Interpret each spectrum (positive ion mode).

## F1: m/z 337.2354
123.042 13 "C5H8NaO2+"
125.021 100 "C4H6NaO3+"
137.057 79 "C6H10NaO2+"
139.037 33 "C5H8NaO3+"
151.073 24 "C7H12NaO2+"
153.052 39 "C6H10NaO3+"
167.068 36 "C7H12NaO3+"
179.068 32 "C8H12NaO3+"
193.084 9 "C9H14NaO3+"
235.167 20 "C13H24NaO2+"
249.183 71 "C14H26NaO2+ (C4H8O2 lost)"
277.214 11 "C16H30NaO2+ (C2H4O2 lost)"
319.226 13 "C18H32NaO3+ (H2O lost)"
337.236 96 "C18H34NaO4+ precursor"
Result: Best ion formula, uncertain: C18H34NaO4+. This spectrum alone may not be enough to confirm it. Confidence 0.71. tR 11.2 min.

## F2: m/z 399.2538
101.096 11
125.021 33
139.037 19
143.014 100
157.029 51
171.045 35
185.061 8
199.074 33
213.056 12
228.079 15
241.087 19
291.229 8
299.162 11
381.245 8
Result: By mass alone: 101.096 C6H13O+. tR 11.2 min.

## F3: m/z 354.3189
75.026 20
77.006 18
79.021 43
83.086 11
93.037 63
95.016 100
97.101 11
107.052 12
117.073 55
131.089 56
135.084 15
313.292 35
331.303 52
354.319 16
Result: By mass alone: 97.101 C7H13+, 83.086 C6H11+. tR 11.2 min.

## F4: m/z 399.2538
83.086 12 "C6H11+"
101.096 12 "C6H13O+"
125.021 21
139.037 26
143.014 100
157.029 28
171.045 7
199.073 41
215.035 7 "C12H7O4+"
229.051 6 "C13H9O4+"
287.126 19
296.294 6
299.162 15
315.157 8
Result: Best ion formula, uncertain: C25H35O4+. A better scan would help confirm this. Confidence 0.83. tR 11.3 min.
Chance of each structure: manoalide, CC(=CCCC1=CCC(C2=CC(=O)OC2O)OC1O)CCC1=C(C)CCCC1(C)C as [M+H-H2O]+, p=0.07; variabilin 50eV CID, CC(=CCCc1ccoc1)CCC=C(C)CCCC(C)C=C1OC(=O)C(C)=C1O as [M+H]+, p=0.05; CC(=O)Oc1ccc(OC(C)=O)c(CC2(C)C(C)CCC3(C)C(C)=CCCC32)c1 as [M+H]+, p=0.03; CC(=CC=CC(C)CCCC(C)C=C1OC(=O)C(C)=C1O)CCCc1ccoc1 as [M+H]+, p=0.03; none of these, p=0.82

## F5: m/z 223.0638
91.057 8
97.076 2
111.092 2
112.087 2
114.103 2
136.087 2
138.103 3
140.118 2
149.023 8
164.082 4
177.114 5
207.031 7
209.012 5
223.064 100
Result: By mass alone: 136.087 C7H10N3+, 111.092 C6H11N2+, 97.076 C5H9N2+. tR 11.4 min.

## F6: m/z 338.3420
81.070 30 "C6H9+"
83.086 52 "C6H11+"
95.086 35 "C7H11+"
97.101 52 "C7H13+"
109.101 24 "C8H13+"
111.117 27 "C8H15+"
114.091 18 "C6H12NO+"
121.101 24 "C9H13+"
135.117 28 "C10H15+"
149.133 21 "C11H17+"
299.062 64
303.305 32 "C22H39+ (H2O + NH3 lost)"
321.316 41 "C22H41O+ (NH3 lost)"
338.342 100 "C22H44NO+ precursor"
Result: Composition C22H44NO+; not identified further. May be an in-source fragment. Confidence 1.00. tR 11.4 min.

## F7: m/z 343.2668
77.006 14 "C2H5OS+"
81.070 68 "C6H9+"
83.086 24 "C6H11+"
95.016 100 "C2H7O2S+"
95.086 79 "C7H11+"
97.101 19 "C7H13+"
109.101 35 "C8H13+"
123.117 13 "C9H15+"
133.032 15 "C5H9O2S+"
147.047 23 "C6H11O2S+"
157.068 8 "C8H13OS+"
161.063 7 "C7H13O2S+"
325.256 37 "C20H37OS+ (H2O lost)"
343.267 62 "C20H39O2S+ precursor"
Result: Ion C20H39O2S+, likely [M+H]+ of C20H38O2S; structure open. Confidence 0.80. tR 11.4 min.

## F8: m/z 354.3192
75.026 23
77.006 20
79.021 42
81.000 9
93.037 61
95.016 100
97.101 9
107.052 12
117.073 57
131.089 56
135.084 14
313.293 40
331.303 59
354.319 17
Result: By mass alone: 97.101 C7H13+. tR 11.4 min.

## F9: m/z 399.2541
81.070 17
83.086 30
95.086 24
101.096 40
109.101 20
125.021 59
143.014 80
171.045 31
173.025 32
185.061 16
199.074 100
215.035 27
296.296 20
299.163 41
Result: Best ion formula, uncertain: C25H35O4+. tR 11.4 min.

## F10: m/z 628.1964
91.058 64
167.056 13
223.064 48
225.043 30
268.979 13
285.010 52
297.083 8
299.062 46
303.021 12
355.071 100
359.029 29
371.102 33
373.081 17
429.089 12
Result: Likely siloxane background ion. Confidence 0.95. tR 11.5 min.

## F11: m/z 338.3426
81.070 31 "C6H9+"
83.086 48 "C6H11+"
95.086 37 "C7H11+"
97.101 50 "C7H13+"
109.101 24 "C8H13+"
111.081 17 "C7H11O+"
111.117 26 "C8H15+"
114.092 17 "C6H12NO+"
121.101 23 "C9H13+"
135.117 27 "C10H15+"
149.133 21 "C11H17+"
303.305 33 "C22H39+ (H2O + NH3 lost)"
321.316 42 "C22H41O+ (NH3 lost)"
338.342 100 "C22H44NO+ precursor"
Result: Ion C22H44NO+, likely [M+H]+ of C22H43NO; structure open. Likely class: Fatty Acyls. Confidence 0.98. tR 11.5 min.

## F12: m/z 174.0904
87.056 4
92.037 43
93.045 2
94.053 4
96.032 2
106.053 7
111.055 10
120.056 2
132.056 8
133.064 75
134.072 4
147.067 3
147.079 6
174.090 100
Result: By mass alone: 132.056 C7H6N3+. tR 11.5 min.

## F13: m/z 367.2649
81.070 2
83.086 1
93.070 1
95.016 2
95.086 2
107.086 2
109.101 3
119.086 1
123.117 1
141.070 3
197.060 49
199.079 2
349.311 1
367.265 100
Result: Ranked ion formulas (unconfirmed): C25H35O2+, score 0.76. Under C25H35O2+: fragments: 197.060 C13H9O2+, 141.070 C11H9+, 109.101 C8H13+, 95.086 C7H11+, 81.070 C6H9+. tR 11.5 min.

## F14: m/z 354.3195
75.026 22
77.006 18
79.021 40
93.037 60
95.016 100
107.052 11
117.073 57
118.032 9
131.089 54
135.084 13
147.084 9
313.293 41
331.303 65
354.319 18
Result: Unknown. tR 11.5 min.

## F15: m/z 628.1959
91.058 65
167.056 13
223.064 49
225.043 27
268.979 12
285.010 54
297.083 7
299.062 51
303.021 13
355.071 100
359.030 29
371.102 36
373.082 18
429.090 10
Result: Likely siloxane background ion. Confidence 0.95. tR 11.6 min.

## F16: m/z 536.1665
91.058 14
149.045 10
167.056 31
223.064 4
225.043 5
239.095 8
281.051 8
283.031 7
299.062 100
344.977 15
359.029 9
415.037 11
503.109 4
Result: Likely siloxane background ion. Confidence 0.95. tR 11.6 min.

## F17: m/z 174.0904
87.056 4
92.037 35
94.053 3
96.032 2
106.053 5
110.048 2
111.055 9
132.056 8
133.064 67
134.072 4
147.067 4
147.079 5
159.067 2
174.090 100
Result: By mass alone: 147.067 C7H7N4+, 134.072 C7H8N3+, 132.056 C7H6N3+. tR 11.6 min.

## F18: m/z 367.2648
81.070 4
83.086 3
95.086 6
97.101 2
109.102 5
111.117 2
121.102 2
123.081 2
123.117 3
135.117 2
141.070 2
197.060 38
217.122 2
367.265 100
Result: Ranked ion formulas (unconfirmed): C25H35O2+, score 0.60. Under C25H35O2+: peaks explained: 217.122 C14H17O2+, 197.060 C13H9O2+, 141.070 C11H9+, 135.117 C10H15+, 123.117 C9H15+, 123.081 C8H11O+, 121.102 C9H13+, 111.117 C8H15+, 109.102 C8H13+, 97.101 C7H13+, 95.086 C7H11+, 83.086 C6H11+, 81.070 C6H9+. tR 11.6 min.

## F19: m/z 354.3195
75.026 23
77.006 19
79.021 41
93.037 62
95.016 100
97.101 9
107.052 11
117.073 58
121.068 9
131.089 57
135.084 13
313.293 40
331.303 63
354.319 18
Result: By mass alone: 97.101 C7H13+. tR 11.6 min.

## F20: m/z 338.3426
81.070 35 "C6H9+"
83.086 58 "C6H11+"
95.086 39 "C7H11+"
97.101 55 "C7H13+"
109.101 28 "C8H13+"
111.117 27 "C8H15+"
114.091 22 "C6H12NO+"
121.102 23 "C9H13+"
135.117 29 "C10H15+"
149.133 22 "C11H17+"
299.062 22
303.305 36 "C22H39+ (H2O + NH3 lost)"
321.316 44 "C22H41O+ (NH3 lost)"
338.343 100 "C22H44NO+ precursor"
Result: Ion C22H44NO+, likely [M+H]+ of C22H43NO; structure open. Confidence 0.97. tR 11.6 min.

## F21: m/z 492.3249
171.014 4
251.047 48 "C12H12O4P+"
307.110 58 "C16H20O4P+"
363.173 100 "C20H28O4P+"
419.235 42 "C24H36O4P+ (C4H11N lost)"
475.298 16 "C28H44O4P+ (NH3 lost)"
Result: [M+NH4]+ of C28H43O4P; a weak lead is bis(2,4-ditert-butylphenyl) hydrogen phosphate, CC(C)(C)c1ccc(OP(=O)(O)Oc2ccc(C(C)(C)C)cc2C(C)(C)C)c(C(C)(C)C)c1 or something close to it. Likely class: Organic phosphoric acids and derivatives. Confidence 0.51. tR 11.7 min.
Chance of each structure for C28H43O4P [M+NH4]+: bis(2,4-ditert-butylphenyl) hydrogen phosphate, CC(C)(C)c1ccc(OP(=O)(O)Oc2ccc(C(C)(C)C)cc2C(C)(C)C)c(C(C)(C)C)c1, p=0.38; bis(2,6-ditert-butylphenyl) hydrogen phosphate, CC(C)(C)c1cccc(C(C)(C)C)c1OP(=O)(O)Oc1c(C(C)(C)C)cccc1C(C)(C)C, p=0.04; bis(3,5-ditert-butylphenyl) hydrogen phosphate, CC(C)(C)c1cc(OP(=O)(O)Oc2cc(C(C)(C)C)cc(C(C)(C)C)c2)cc(C(C)(C)C)c1, p=0.03; none of these, p=0.55

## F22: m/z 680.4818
109.029 5
127.039 2
327.079 13 "C18H16O4P+"
383.141 30 "C22H24O4P+"
439.204 58 "C26H32O4P+"
495.267 100 "C30H40O4P+"
551.330 50 "C34H48O4P+"
607.392 54 "C38H56O4P+ (C4H11N lost)"
663.455 36 "C42H64O4P+ (NH3 lost)"
Result: [M+NH4]+ of C42H63O4P, probably Tris(2,4-di-tert-butylphenyl)phosphate, CC(C)(C)c1ccc(OP(=O)(Oc2ccc(C(C)(C)C)cc2C(C)(C)C)Oc2ccc(C(C)(C)C)cc2C(C)(C)C)c(C(C)(C)C)c1. Likely class: Organic phosphoric acids and derivatives. Confidence 0.84. tR 11.7 min.
Chance of each structure for C42H63O4P [M+NH4]+: Tris(2,4-di-tert-butylphenyl)phosphate, CC(C)(C)c1ccc(OP(=O)(Oc2ccc(C(C)(C)C)cc2C(C)(C)C)Oc2ccc(C(C)(C)C)cc2C(C)(C)C)c(C(C)(C)C)c1, p=0.84; none of these, p=0.16

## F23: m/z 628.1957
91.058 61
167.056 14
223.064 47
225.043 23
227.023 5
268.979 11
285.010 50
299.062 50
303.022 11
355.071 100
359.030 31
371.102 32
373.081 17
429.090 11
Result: Likely siloxane background ion. Confidence 0.95. tR 11.7 min.

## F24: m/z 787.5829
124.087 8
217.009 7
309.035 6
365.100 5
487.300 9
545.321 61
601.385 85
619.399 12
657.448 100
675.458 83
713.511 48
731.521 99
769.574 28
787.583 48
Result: Precursor loses H2O to 769.574, C4H8 to 731.521. By mass alone: 124.087 C6H10N3+. tR 11.7 min.

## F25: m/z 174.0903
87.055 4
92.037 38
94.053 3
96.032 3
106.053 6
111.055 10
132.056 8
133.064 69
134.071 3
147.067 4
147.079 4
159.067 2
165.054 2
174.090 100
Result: By mass alone: 147.067 C7H7N4+, 132.056 C7H6N3+. tR 11.7 min.

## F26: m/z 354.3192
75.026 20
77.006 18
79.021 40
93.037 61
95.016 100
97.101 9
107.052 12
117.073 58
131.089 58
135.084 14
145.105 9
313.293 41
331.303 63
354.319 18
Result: By mass alone: 97.101 C7H13+. tR 11.7 min.

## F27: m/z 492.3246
171.014 4
251.047 43 "C12H12O4P+"
307.110 61 "C16H20O4P+"
363.173 100 "C20H28O4P+"
419.235 39 "C24H36O4P+ (C4H11N lost)"
475.298 16 "C28H44O4P+ (NH3 lost)"
475.398 3
Result: [M+NH4]+ of C28H43O4P; a weak lead is bis(2,4-ditert-butylphenyl) hydrogen phosphate, CC(C)(C)c1ccc(OP(=O)(O)Oc2ccc(C(C)(C)C)cc2C(C)(C)C)c(C(C)(C)C)c1 or something close to it. Likely class: Organic phosphoric acids and derivatives. Confidence 0.51. tR 11.8 min.
Chance of each structure for C28H43O4P [M+NH4]+: bis(2,4-ditert-butylphenyl) hydrogen phosphate, CC(C)(C)c1ccc(OP(=O)(O)Oc2ccc(C(C)(C)C)cc2C(C)(C)C)c(C(C)(C)C)c1, p=0.38; bis(2,6-ditert-butylphenyl) hydrogen phosphate, CC(C)(C)c1cccc(C(C)(C)C)c1OP(=O)(O)Oc1c(C(C)(C)C)cccc1C(C)(C)C, p=0.04; bis(3,5-ditert-butylphenyl) hydrogen phosphate, CC(C)(C)c1cc(OP(=O)(O)Oc2cc(C(C)(C)C)cc(C(C)(C)C)c2)cc(C(C)(C)C)c1, p=0.03; none of these, p=0.55

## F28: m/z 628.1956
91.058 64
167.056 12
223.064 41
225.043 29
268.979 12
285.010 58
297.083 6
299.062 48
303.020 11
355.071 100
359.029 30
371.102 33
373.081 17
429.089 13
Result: Likely siloxane background ion. Confidence 0.95. tR 11.8 min.

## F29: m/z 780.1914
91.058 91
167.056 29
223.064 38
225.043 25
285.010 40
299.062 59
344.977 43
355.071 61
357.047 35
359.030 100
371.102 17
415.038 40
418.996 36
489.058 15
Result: Likely siloxane background ion. Confidence 0.95. tR 11.8 min.

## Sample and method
Acquired on: Q Exactive
Study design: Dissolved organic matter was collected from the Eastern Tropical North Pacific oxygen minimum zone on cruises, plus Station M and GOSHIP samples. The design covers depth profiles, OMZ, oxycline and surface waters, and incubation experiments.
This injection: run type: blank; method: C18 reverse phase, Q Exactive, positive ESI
Study: Lab ETNP 2017 and 2018
